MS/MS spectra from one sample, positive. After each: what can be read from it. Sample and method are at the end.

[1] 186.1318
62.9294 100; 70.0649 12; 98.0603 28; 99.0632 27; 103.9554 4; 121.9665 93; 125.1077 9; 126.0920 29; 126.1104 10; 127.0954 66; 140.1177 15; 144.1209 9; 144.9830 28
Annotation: Composition C9H17N2O2+; not identified further. What was isolated is the M+1 isotope of that ion. It comes off at 5.4 min.

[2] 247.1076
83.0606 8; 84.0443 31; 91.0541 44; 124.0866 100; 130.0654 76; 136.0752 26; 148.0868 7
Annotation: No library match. Formula: undetermined. Fragments with one fitting formula: 130.0654 C9H8N+, 124.0866 C6H10N3+, 91.0541 C7H7+, 84.0443 C4H6NO+, 83.0606 C4H7N2+. Possible markers: 130.0654 (indole methylene), 91.0541 (benzyl or tropylium), 84.0443 (glutamate or glutamine fragment). It comes off at 4.4 min.

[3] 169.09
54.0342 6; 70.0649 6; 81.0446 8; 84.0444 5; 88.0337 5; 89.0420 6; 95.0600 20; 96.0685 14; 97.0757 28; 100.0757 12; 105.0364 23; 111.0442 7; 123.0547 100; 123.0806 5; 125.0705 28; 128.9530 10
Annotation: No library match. Formula: undetermined. It comes off at 5.3 min.

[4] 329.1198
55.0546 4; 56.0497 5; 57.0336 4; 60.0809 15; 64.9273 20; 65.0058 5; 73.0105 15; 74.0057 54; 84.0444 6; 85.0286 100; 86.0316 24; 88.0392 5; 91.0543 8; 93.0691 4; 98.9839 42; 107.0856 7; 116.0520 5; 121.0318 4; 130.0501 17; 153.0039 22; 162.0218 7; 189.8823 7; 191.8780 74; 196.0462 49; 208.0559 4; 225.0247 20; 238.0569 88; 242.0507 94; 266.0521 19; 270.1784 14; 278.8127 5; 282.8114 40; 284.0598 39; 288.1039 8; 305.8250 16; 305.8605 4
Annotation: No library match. Formula: undetermined. Fragments with one fitting formula: 130.0501 C5H8NO3+, 107.0856 C8H11+, 91.0543 C7H7+, 88.0392 C3H6NO2+, 85.0286 C4H5O2+, 84.0444 C4H6NO+, 60.0809 C3H10N+, 56.0497 C3H6N+. Possible markers: 85.0286 (the acylcarnitine marker). It comes off at 7.1 min.

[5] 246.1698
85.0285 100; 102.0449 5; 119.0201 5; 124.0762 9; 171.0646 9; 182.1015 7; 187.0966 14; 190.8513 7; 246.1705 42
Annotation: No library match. Formula: undetermined. Fragments with one fitting formula: 85.0285 C4H5O2+. It comes off at 5.4 min.

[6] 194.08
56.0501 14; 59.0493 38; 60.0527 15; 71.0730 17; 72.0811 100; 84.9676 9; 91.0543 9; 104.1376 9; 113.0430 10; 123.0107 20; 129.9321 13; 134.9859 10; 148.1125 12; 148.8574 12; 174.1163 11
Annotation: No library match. Formula: undetermined. Fragments with one fitting formula: 91.0543 C7H7+, 72.0811 C4H10N+, 59.0493 C3H7O+. It comes off at 2.3 min.

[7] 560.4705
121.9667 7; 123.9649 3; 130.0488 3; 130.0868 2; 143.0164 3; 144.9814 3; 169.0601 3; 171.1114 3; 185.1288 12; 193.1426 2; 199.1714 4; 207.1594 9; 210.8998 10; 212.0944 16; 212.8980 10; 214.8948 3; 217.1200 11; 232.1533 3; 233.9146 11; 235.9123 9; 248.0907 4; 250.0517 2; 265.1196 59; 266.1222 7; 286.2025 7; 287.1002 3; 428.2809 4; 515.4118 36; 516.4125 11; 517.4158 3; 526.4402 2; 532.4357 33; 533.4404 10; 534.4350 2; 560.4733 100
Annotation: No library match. Formula: undetermined. Fragments with one fitting formula: 169.0601 C7H9N2O3+. It comes off at 5.6 min.

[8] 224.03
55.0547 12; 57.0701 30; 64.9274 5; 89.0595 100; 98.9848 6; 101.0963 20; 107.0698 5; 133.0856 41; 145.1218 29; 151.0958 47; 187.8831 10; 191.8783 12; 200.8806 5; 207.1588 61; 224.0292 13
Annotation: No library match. Formula: undetermined. Fragments with one fitting formula: 89.0595 C4H9O2+. Possible markers: 89.0595 (polyethylene glycol unit). It comes off at 6.9 min.

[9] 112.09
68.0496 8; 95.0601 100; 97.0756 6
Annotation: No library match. Formula: undetermined. It comes off at 3.0 min.

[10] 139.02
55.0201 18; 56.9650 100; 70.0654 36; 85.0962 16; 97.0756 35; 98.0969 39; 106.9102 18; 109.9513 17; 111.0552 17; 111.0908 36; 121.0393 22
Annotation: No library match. Formula: undetermined. It comes off at 6.1 min.

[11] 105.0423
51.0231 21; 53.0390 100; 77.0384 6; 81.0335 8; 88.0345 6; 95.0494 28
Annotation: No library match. Formula: undetermined. Fragments with one fitting formula: 53.0390 C4H5+, 51.0231 C4H3+. It comes off at 5.0 min.

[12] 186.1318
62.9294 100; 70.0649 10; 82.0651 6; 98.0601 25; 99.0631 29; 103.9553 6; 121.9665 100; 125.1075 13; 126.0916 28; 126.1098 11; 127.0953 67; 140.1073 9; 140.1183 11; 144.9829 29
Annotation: Composition C9H17N2O2+; not identified further. What was isolated is the M+1 isotope of that ion. It comes off at 4.9 min.

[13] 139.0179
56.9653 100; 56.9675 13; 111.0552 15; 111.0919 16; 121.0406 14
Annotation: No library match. Formula: undetermined. It comes off at 1.6 min.

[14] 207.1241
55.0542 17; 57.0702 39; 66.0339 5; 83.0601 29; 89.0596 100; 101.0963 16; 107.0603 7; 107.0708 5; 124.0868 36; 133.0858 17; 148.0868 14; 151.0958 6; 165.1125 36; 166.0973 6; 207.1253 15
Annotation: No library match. Formula: undetermined. Fragments with one fitting formula: 166.0973 C8H12N3O+, 148.0868 C8H10N3+, 133.0858 C6H13O3+, 124.0868 C6H10N3+, 107.0708 C4H11O3+, 107.0603 C6H7N2+, 101.0963 C6H13O+, 89.0596 C4H9O2+, 83.0601 C4H7N2+, 57.0702 C4H9+, 55.0542 C4H7+. Possible markers: 133.0858 (polyethylene glycol unit), 89.0596 (polyethylene glycol unit). It comes off at 3.4 min.

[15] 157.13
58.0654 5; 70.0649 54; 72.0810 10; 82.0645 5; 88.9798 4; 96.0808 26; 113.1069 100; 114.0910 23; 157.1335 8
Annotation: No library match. Formula: undetermined. Fragments with one fitting formula: 113.1069 C6H13N2+. It comes off at 6.5 min.

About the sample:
Sample origin: Homo sapiens
Mass spectrometer: Q Exactive
Extract: chloroform/methanol/water (1:3:1)
Smoking: NonSmoker
Clinical group: resistant hypertension patients
Material: urine
Method: pHILIC, Q Exactive, positive mode MS/MS
Title: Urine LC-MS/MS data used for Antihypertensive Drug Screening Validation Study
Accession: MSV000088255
